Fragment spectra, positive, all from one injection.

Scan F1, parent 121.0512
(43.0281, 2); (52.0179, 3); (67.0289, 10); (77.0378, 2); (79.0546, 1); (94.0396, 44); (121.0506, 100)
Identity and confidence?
Likely Purine, c1ncc2nc[nH]c2n1 (C5H4N4, [M+H]+). Retention 3.7 min.
Peak assignments: 121.0506 precursor | 94.0396 C4H4N3+ (HCN lost) | 67.0289 C3H3N2+ (C2H2N2 lost) | 52.0179 C3H2N+ (C2H3N3 lost)
Structure candidates for C5H4N4 [M+H]+, most likely first: Purine, c1ncc2nc[nH]c2n1: 0.86 | not listed: 0.14

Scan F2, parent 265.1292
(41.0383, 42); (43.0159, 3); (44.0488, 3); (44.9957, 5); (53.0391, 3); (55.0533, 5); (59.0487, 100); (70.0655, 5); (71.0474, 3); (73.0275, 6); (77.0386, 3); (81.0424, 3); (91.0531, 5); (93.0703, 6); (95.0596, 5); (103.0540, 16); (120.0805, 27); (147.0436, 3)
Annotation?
Tentative formulas, best first: C11H21O7+, score 0.79. If right, neutral C11H20O7, [M+H]+. If C11H21O7+: fragment formulas: 103.0540 C8H7+, 93.0703 C7H9+, 91.0531 C7H7+, 73.0275 C3H5O2+, 59.0487 C3H7O+, 55.0533 C4H7+, 41.0383 C3H5+. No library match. Retention 4.3 min.

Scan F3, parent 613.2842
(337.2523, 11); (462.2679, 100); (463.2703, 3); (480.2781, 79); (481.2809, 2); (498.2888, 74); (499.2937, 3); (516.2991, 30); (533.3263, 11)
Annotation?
Tentatively 3-Sulfocholyltaurine, CC(CCC(=O)NCCS(=O)(=O)O)C1CCC2C3C(O)CC4CC(OS(=O)(=O)O)CCC4(C)C3CC(O)C12C or a related isomer (C26H45NO10S2, [M+NH4]+). Retention 4.4 min.
Peak assignments: 533.3263 C26H49N2O7S+ (SO3 lost) | 516.2991 C26H46NO7S+ (H3NO3S lost) | 498.2888 C23H48NO6S2+
Structure candidates for C26H45NO10S2 [M+NH4]+, most likely first: 3-Sulfocholyltaurine, CC(CCC(=O)NCCS(=O)(=O)O)C1CCC2C3C(O)CC4CC(OS(=O)(=O)O)CCC4(C)C3CC(O)C12C: 0.13 | CC(CCC(=O)NCCS(=O)(=O)O)C1CCC2C3C(OS(=O)(=O)O)CC4CC(O)CCC4(C)C3CC(O)C12C: 0.10 | CC(CCC(=O)NCCS(=O)(=O)O)C1CCC2C3C(OS(=O)(=O)O)C(O)C4CC(O)CCC4(C)C3CCC12C: 0.04 | not listed: 0.73

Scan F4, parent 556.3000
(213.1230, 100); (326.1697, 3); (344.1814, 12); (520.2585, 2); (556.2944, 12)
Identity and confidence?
Likely formula C25H41N5O9 ([M+H]+, ion C25H42N5O9+). A better scan would help confirm this. Retention 4.5 min.
Peak assignments: 556.2944 precursor | 344.1814 C15H26N3O6+ | 213.1230 C10H17N2O3+
Structure candidates for C25H41N5O9 [M+H]+, most likely first: CC(=O)NC(C(=O)NC(C(=O)NC(C(=O)N1CCCC1C(=O)N1CCCC1C(=O)O)C(C)C)C(C)O)C(C)O (in silico): 0.19 | not listed: 0.81

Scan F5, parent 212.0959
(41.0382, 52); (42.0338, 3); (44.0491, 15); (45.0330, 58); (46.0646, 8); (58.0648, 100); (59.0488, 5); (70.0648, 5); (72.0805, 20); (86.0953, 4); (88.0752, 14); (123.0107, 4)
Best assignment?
Likely C[N+](C)(CCO)CCCS(=O)(=O)[O-] (C7H18NO4S, [M]+). Retention 4.6 min.
Peak assignments: 88.0752 C4H10NO+ | 72.0805 C4H10N+ | 70.0648 C4H8N+ | 59.0488 C3H7O+ | 58.0648 C3H8N+ dimethyliminium | 46.0646 C2H8N+ | 45.0330 C2H5O+ | 44.0491 C2H6N+ | 41.0382 C3H5+
Structure candidates for C7H17NO4S [M]+, most likely first: C[N+](C)(CCO)CCCS(=O)(=O)[O-]: 0.81 | not listed: 0.19

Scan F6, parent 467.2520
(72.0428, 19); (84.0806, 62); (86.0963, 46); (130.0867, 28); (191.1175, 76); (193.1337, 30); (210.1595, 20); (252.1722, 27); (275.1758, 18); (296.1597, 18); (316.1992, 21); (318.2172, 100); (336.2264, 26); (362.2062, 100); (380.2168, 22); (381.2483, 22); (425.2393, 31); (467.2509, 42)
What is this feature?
Tentative composition C22H35N4O7+. Retention 4.9 min.
Peak assignments: 467.2509 precursor | 425.2393 C20H33N4O6+ (C2H2O lost) | 381.2483 C19H33N4O4+ (C3H2O3 lost) | 380.2168 C19H30N3O5+ (C3H5NO2 lost) | 362.2062 C19H28N3O4+ | 336.2264 C18H30N3O3+ | 318.2172 C18H28N3O2+ | 296.1597 C14H22N3O4+ | 275.1758 C16H23N2O2+ | 252.1722 C15H24O3+• | 210.1595 C11H20N3O+ | 193.1337 C11H17N2O+ | 191.1175 C11H15N2O+ | 130.0867 C6H12NO2+ | 86.0963 C5H12N+ | 84.0806 C5H10N+
Structure candidates for C22H34N4O7 [M+H]+, most likely first: CC(=O)NC(CCCCN=c1ccn(CCCCC(NC(C)=O)C(=O)O)c(C)c1O)C(=O)O: 0.11 | not listed: 0.89

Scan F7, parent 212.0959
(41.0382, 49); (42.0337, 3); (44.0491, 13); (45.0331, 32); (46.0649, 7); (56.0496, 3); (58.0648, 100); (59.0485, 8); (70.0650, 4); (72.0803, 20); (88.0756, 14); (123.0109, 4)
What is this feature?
Likely C[N+](C)(CCO)CCCS(=O)(=O)[O-] (C7H18NO4S, [M]+). Retention 5.1 min.
Peak assignments: 123.0109 C3H7O3S+ (C4H11NO lost) | 88.0756 C4H10NO+ | 72.0803 C4H10N+ | 70.0650 C4H8N+ | 59.0485 C3H7O+ | 58.0648 C3H8N+ dimethyliminium | 46.0649 C2H8N+ | 45.0331 C2H5O+ | 44.0491 C2H6N+ | 41.0382 C3H5+
Structure candidates for C7H17NO4S [M]+, most likely first: C[N+](C)(CCO)CCCS(=O)(=O)[O-]: 0.81 | not listed: 0.19

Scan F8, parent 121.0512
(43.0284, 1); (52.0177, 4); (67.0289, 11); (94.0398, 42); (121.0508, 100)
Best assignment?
Likely Purine, c1ncc2nc[nH]c2n1 (C5H4N4, [M+H]+). Retention 5.1 min.
Peak assignments: 121.0508 precursor | 94.0398 C4H4N3+ (HCN lost) | 67.0289 C3H3N2+ (C2H2N2 lost) | 52.0177 C3H2N+ (C2H3N3 lost)
Structure candidates for C5H4N4 [M+H]+, most likely first: Purine, c1ncc2nc[nH]c2n1: 0.86 | not listed: 0.14

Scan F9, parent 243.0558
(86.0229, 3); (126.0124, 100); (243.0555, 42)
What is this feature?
Likely CON=C(C(=O)NCC=O)c1csc(N)n1 (C8H10N4O3S, [M+H]+). Retention 5.5 min.
Peak assignments: 243.0555 precursor | 126.0124 C4H4N3S+
Structure candidates for C8H10N4O3S [M+H]+, most likely first: CON=C(C(=O)NCC=O)c1csc(N)n1: 0.70 | not listed: 0.30

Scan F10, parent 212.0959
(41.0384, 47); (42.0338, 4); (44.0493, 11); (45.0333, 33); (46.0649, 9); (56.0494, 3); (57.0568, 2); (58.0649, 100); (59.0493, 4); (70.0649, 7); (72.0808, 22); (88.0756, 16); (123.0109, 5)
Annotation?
Likely C[N+](C)(CCO)CCCS(=O)(=O)[O-] (C7H18NO4S, [M]+). Retention 5.6 min.
Peak assignments: 123.0109 C3H7O3S+ (C4H11NO lost) | 88.0756 C4H10NO+ | 72.0808 C4H10N+ | 70.0649 C4H8N+ | 58.0649 C3H8N+ dimethyliminium | 46.0649 C2H8N+ | 45.0333 C2H5O+ | 44.0493 C2H6N+ | 41.0384 C3H5+
Structure candidates for C7H17NO4S [M]+, most likely first: C[N+](C)(CCO)CCCS(=O)(=O)[O-]: 0.81 | not listed: 0.19

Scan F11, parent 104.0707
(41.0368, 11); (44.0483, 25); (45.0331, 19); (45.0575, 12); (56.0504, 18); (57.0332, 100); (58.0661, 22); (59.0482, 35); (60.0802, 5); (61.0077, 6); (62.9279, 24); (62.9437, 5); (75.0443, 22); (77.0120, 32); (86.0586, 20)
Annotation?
Likely 3-aminoisobutanoic acid, CC(CN)C(=O)O (C4H9NO2, [M+H]+). Likely class: Carboxylic acids and derivatives. A better scan would help confirm this. Retention 6.0 min.
Peak assignments: 75.0443 C3H7O2+ (CH3N lost) | 60.0802 C3H10N+ (CO2 lost) | 59.0482 C3H7O+ (CH3NO lost) | 57.0332 C3H5O+ (CH5NO lost) | 45.0331 C2H5O+ (C2H5NO lost)
Structure candidates for C4H9NO2 [M+H]+, most likely first: 3-aminoisobutanoic acid, CC(CN)C(=O)O: 0.77 | not listed: 0.23

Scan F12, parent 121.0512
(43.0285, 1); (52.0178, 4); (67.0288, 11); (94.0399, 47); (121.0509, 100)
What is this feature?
Likely Purine, c1ncc2nc[nH]c2n1 (C5H4N4, [M+H]+). Retention 6.0 min.
Peak assignments: 121.0509 precursor | 94.0399 C4H4N3+ (HCN lost) | 67.0288 C3H3N2+ (C2H2N2 lost) | 52.0178 C3H2N+ (C2H3N3 lost)
Structure candidates for C5H4N4 [M+H]+, most likely first: Purine, c1ncc2nc[nH]c2n1: 0.86 | not listed: 0.14

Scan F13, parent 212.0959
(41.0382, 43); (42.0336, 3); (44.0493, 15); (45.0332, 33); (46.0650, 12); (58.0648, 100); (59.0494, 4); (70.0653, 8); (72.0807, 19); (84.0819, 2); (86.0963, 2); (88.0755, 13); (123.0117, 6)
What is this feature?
Likely C[N+](C)(CCO)CCCS(=O)(=O)[O-] (C7H18NO4S, [M]+). Retention 6.1 min.
Peak assignments: 123.0117 C3H7O3S+ (C4H11NO lost) | 88.0755 C4H10NO+ | 72.0807 C4H10N+ | 70.0653 C4H8N+ | 59.0494 C3H7O+ | 58.0648 C3H8N+ dimethyliminium | 46.0650 C2H8N+ | 45.0332 C2H5O+ | 44.0493 C2H6N+ | 41.0382 C3H5+
Structure candidates for C7H17NO4S [M]+, most likely first: C[N+](C)(CCO)CCCS(=O)(=O)[O-]: 0.81 | not listed: 0.19

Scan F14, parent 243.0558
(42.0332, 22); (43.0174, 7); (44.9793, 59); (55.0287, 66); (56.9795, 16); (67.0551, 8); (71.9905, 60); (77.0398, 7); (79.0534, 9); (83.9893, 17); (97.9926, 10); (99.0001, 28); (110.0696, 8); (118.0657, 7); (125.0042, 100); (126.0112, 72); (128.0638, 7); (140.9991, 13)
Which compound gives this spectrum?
[M+H]+ of C8H10N4O3S; best candidate, uncertain: CON=C(C(=O)NCC=O)c1csc(N)n1. Retention 6.2 min.
Peak assignments: 140.9991 C4H3N3OS+• | 126.0112 C4H4N3S+ | 125.0042 C4H3N3S+• | 99.0001 C3H3N2S+ | 97.9926 C3H2N2S+• | 83.9893 C3H2NS+ | 79.0534 C6H7+ | 71.9905 C2H2NS+ | 56.9795 C2HS+ | 55.0287 C2H3N2+ | 44.9793 CHS+ | 43.0174 C2H3O+ | 42.0332 C2H4N+
Structure candidates for C8H10N4O3S [M+H]+, most likely first: CON=C(C(=O)NCC=O)c1csc(N)n1: 0.66 | not listed: 0.34

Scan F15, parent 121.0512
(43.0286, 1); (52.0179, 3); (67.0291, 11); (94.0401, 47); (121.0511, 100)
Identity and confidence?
Likely Purine, c1ncc2nc[nH]c2n1 (C5H4N4, [M+H]+). Retention 6.5 min.
Peak assignments: 121.0511 precursor | 94.0401 C4H4N3+ (HCN lost) | 67.0291 C3H3N2+ (C2H2N2 lost) | 52.0179 C3H2N+ (C2H3N3 lost)
Structure candidates for C5H4N4 [M+H]+, most likely first: Purine, c1ncc2nc[nH]c2n1: 0.86 | not listed: 0.14

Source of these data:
Source: Mus musculus
Acquired on: Agilent 6545 series quadrupole
Sample metadata: time: day 8; mouse group: B; material: feces; strain: C57BL/6
Data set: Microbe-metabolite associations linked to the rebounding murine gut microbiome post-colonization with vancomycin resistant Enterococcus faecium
